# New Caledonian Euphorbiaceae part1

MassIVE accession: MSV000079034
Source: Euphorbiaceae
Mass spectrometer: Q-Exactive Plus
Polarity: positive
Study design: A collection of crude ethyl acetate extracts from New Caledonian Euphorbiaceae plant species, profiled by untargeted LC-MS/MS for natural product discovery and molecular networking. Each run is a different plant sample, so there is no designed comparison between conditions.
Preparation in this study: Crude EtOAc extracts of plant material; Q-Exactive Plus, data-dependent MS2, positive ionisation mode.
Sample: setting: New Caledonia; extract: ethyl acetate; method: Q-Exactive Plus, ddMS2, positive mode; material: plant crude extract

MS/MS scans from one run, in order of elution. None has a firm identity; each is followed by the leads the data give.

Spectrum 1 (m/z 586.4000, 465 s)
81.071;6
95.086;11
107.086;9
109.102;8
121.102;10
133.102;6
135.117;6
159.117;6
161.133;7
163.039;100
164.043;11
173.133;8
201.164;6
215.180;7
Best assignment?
Low-mass fragments fit 173.133 C13H17+, 161.133 C12H17+, 159.117 C12H15+, 109.102 C8H13+, 107.086 C8H11+, 95.086 C7H11+. Formula: undetermined. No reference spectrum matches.

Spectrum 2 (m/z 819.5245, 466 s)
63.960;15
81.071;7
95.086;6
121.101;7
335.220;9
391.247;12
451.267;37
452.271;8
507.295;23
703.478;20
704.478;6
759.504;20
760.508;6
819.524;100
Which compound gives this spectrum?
Formula: undetermined. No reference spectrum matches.

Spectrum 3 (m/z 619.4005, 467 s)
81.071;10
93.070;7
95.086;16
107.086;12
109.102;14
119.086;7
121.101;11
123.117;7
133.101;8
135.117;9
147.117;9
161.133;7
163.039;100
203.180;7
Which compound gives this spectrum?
Low-mass fragments fit 161.133 C12H17+, 119.086 C9H11+, 109.102 C8H13+, 107.086 C8H11+, 95.086 C7H11+, 93.070 C7H9+, 81.071 C6H9+. Formula: undetermined. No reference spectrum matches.

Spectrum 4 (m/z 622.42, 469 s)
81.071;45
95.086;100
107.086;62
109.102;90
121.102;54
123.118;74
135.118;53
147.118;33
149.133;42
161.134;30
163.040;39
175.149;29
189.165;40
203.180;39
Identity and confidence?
Likely formula C39H56O6 ([M+H]+, ion C39H57O6+). The selected precursor is its M+1 isotope peak. Estimated probability 0.79.

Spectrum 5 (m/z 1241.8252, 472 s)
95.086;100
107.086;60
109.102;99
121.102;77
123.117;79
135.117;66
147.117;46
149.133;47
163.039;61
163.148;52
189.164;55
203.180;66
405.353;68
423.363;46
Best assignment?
Low-mass fragments fit 163.148 C12H19+, 149.133 C11H17+, 109.102 C8H13+, 107.086 C8H11+, 95.086 C7H11+. Formula: undetermined. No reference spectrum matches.

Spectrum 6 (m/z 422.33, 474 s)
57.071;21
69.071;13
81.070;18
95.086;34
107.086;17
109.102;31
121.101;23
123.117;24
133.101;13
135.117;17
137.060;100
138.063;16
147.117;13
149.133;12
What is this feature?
Low-mass fragments fit 149.133 C11H17+, 137.060 C8H9O2+, 109.102 C8H13+, 107.086 C8H11+, 95.086 C7H11+, 81.070 C6H9+. Formula: undetermined. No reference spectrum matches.

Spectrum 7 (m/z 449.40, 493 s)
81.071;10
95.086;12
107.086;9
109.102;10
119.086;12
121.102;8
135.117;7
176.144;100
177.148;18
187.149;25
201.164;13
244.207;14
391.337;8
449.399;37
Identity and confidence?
Low-mass fragments fit 119.086 C9H11+, 109.102 C8H13+, 107.086 C8H11+. Formula: undetermined. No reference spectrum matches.

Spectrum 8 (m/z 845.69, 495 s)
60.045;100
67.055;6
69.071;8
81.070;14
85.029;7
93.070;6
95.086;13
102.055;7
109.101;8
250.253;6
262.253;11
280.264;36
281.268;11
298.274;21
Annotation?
Tentatively the lipid HexCer 42:1;O4 (C48H93NO10, [M+H]+). The selected precursor is its M+1 isotope peak. Estimated probability 0.70.

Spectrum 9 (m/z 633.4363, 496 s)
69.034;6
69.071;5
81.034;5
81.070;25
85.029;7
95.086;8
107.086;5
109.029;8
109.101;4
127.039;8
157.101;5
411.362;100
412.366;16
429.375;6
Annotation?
Low-mass fragments fit 127.039 C6H7O3+, 109.029 C6H5O2+, 95.086 C7H11+, 85.029 C4H5O2+, 81.070 C6H9+, 81.034 C5H5O+, 69.034 C4H5O+. Formula: undetermined. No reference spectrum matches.

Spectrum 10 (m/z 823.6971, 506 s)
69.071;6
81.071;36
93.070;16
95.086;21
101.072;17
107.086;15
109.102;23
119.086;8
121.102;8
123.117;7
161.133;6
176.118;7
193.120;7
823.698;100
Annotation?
Low-mass fragments fit 119.086 C9H11+, 109.102 C8H13+, 107.086 C8H11+, 101.072 C4H9N2O+, 95.086 C7H11+, 93.070 C7H9+, 81.071 C6H9+. Formula: undetermined. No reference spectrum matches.

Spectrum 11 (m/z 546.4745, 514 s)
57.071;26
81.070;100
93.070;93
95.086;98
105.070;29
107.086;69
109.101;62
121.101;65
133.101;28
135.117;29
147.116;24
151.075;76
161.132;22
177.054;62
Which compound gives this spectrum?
Low-mass fragments fit 109.101 C8H13+, 107.086 C8H11+, 105.070 C8H9+, 95.086 C7H11+, 93.070 C7H9+, 81.070 C6H9+. Formula: undetermined. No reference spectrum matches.

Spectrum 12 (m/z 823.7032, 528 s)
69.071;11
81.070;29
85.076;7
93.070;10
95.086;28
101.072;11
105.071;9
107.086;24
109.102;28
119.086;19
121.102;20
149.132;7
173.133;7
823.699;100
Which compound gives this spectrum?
Low-mass fragments fit 173.133 C13H17+, 149.132 C11H17+, 119.086 C9H11+, 109.102 C8H13+, 107.086 C8H11+, 101.072 C4H9N2O+, 95.086 C7H11+, 93.070 C7H9+, 85.076 C4H9N2+, 81.070 C6H9+. Formula: undetermined. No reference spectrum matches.

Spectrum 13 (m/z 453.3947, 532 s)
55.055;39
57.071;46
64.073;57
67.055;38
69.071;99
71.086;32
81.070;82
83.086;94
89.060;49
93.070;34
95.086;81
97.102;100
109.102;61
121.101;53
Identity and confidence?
Low-mass fragments fit 109.102 C8H13+, 97.102 C7H13+, 95.086 C7H11+, 93.070 C7H9+, 89.060 C4H9O2+, 83.086 C6H11+, 81.070 C6H9+, 71.086 C5H11+. Often a marker: 89.060 (polyethylene glycol unit); isomers are possible. Formula: undetermined. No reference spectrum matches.

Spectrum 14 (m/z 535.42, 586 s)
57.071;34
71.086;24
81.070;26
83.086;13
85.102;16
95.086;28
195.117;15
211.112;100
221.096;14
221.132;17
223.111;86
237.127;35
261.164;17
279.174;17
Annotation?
Low-mass fragments fit 95.086 C7H11+, 85.102 C6H13+, 83.086 C6H11+, 81.070 C6H9+, 71.086 C5H11+. Formula: undetermined. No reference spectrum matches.

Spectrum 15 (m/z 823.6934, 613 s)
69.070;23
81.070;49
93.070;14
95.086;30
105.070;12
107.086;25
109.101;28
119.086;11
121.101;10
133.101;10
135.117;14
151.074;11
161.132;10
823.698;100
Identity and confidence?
Low-mass fragments fit 161.132 C12H17+, 119.086 C9H11+, 109.101 C8H13+, 107.086 C8H11+, 105.070 C8H9+, 95.086 C7H11+, 93.070 C7H9+, 81.070 C6H9+, 69.070 C5H9+. Formula: undetermined. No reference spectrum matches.

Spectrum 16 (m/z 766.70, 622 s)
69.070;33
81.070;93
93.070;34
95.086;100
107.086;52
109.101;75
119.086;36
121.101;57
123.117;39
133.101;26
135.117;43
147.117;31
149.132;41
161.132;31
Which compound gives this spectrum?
Low-mass fragments fit 161.132 C12H17+, 149.132 C11H17+, 119.086 C9H11+, 109.101 C8H13+, 107.086 C8H11+, 95.086 C7H11+, 93.070 C7H9+, 81.070 C6H9+, 69.070 C5H9+. Formula: undetermined. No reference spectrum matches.

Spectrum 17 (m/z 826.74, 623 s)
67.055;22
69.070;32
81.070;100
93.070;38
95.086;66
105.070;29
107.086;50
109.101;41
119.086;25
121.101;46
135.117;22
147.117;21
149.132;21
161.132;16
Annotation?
Low-mass fragments fit 161.132 C12H17+, 149.132 C11H17+, 119.086 C9H11+, 109.101 C8H13+, 107.086 C8H11+, 105.070 C8H9+, 95.086 C7H11+, 93.070 C7H9+, 81.070 C6H9+, 69.070 C5H9+, 67.055 C5H7+. Formula: undetermined. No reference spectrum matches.

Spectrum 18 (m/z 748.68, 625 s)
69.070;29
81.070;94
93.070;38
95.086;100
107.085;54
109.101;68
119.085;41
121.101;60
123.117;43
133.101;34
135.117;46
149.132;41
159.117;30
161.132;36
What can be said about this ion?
Low-mass fragments fit 161.132 C12H17+, 159.117 C12H15+, 149.132 C11H17+, 119.085 C9H11+, 109.101 C8H13+, 107.085 C8H11+, 95.086 C7H11+, 93.070 C7H9+, 81.070 C6H9+, 69.070 C5H9+. Formula: undetermined. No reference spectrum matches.

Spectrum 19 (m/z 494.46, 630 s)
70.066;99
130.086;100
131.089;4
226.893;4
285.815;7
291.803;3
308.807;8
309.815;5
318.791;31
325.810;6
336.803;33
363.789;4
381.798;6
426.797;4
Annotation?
Low-mass fragments fit 130.086 C6H12NO2+, 70.066 C4H8N+. Often a marker: 70.066 (proline immonium); isomers are possible. Formula: undetermined. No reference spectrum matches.

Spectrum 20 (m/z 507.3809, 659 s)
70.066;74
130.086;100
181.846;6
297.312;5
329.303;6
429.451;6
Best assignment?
Low-mass fragments fit 130.086 C6H12NO2+, 70.066 C4H8N+. Often a marker: 70.066 (proline immonium); isomers are possible. Formula: undetermined. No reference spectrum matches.
